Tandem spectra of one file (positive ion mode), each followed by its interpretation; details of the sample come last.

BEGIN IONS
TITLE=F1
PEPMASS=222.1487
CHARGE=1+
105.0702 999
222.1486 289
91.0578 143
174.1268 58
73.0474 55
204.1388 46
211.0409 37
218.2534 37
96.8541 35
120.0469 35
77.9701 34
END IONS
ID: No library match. Candidate ion formulas, none certain: C13H20NO2+ (score 0.91, explains 40%). Top candidate: [M+H]+ of C13H19NO2. If C13H20NO2+: fragment formulas: 204.1388 C13H18NO+, 105.0702 C8H9+. Elutes at 1.4 min.

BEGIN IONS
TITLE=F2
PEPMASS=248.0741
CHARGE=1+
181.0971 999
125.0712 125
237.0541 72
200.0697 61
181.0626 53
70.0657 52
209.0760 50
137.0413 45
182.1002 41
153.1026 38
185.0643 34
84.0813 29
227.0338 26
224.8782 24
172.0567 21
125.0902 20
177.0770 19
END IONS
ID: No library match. No confident formula. By mass alone: 125.0712 C6H9N2O+, 70.0657 C4H8N+. Elutes at 1.9 min.

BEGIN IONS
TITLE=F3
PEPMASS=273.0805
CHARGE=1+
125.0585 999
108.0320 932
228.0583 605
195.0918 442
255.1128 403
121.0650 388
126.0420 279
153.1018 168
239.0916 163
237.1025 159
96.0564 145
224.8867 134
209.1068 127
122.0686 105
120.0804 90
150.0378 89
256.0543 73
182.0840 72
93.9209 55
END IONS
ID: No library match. No confident formula. Neutral losses: CH3NO to 228.0583. By mass alone: 121.0650 C8H9O+. Elutes at 2.0 min.

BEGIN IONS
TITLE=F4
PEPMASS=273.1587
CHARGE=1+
273.1598 999 C16H21N2O2+ (precursor)
121.0649 170 C8H9O+ loss of C8H12N2O
136.0755 136 C8H10NO+ loss of C8H11NO
153.1022 74 C8H13N2O+ loss of C8H8O
255.1499 13 C16H19N2O+ loss of H2O
92.9606 11
END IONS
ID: Best ion formula, uncertain: C16H21N2O2+. Estimated probability 0.53. Elutes at 2.5 min.
Candidates for C16H20N2O2 [M+H]+, with the chance of each: 4-[2-[2-[2-(4-hydroxyphenyl)ethyl]hydrazinyl]ethyl]phenol, Oc1ccc(CCNNCCc2ccc(O)cc2)cc1 (13%); other (87%)

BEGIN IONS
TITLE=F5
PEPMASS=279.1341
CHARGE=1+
279.1331 999 C14H19N2O4+ (precursor)
96.0809 216 C6H10N+ loss of C8H9NO4
126.0549 166 C6H8NO2+ loss of C8H11NO2
169.0968 165 C8H13N2O2+ loss of C6H6O2
110.0968 108 C7H12N+ loss of C7H7NO4
224.8836 102
125.1069 95 C7H13N2+ loss of C7H6O4
67.8849 61
83.0353 59
80.8814 55
END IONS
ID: Best ion formula, uncertain: C14H19N2O4+. Another ion of the same compound would help confirm this. Estimated probability 0.87. Elutes at 2.5 min.

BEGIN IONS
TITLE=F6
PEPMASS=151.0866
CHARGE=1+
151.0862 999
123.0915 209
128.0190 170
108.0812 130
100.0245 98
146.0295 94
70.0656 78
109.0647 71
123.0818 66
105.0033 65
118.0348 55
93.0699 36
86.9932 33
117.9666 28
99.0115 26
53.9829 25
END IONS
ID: Composition C8H11N2O+; not identified further. Elutes at 2.5 min.

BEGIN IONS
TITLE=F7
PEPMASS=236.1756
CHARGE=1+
177.1387 999 C11H17N2+ loss of C2H5NO
236.1753 958 C13H22N3O+ (precursor)
194.1648 134 C11H20N3+ loss of C2H2O
224.9023 93
107.0488 90 C7H7O+ loss of C6H15N3
224.8813 70
174.8677 64
186.8073 63
91.9747 62
81.0659 60
END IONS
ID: Likely formula C13H21N3O ([M+H]+, ion C13H22N3O+). Estimated probability 0.89. Elutes at 2.6 min.

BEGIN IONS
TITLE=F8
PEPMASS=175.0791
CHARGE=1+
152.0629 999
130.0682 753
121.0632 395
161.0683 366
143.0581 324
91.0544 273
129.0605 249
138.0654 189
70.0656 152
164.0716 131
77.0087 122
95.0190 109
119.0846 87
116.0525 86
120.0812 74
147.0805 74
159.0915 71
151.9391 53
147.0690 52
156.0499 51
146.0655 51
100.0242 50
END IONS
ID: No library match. No confident formula. Elutes at 2.6 min.

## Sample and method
Organism: Escherichia coli
Acquired on: Q Exactive HF
Preparation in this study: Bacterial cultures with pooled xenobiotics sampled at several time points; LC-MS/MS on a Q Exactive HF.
Time: time point 9
Method: Q Exactive HF
Title: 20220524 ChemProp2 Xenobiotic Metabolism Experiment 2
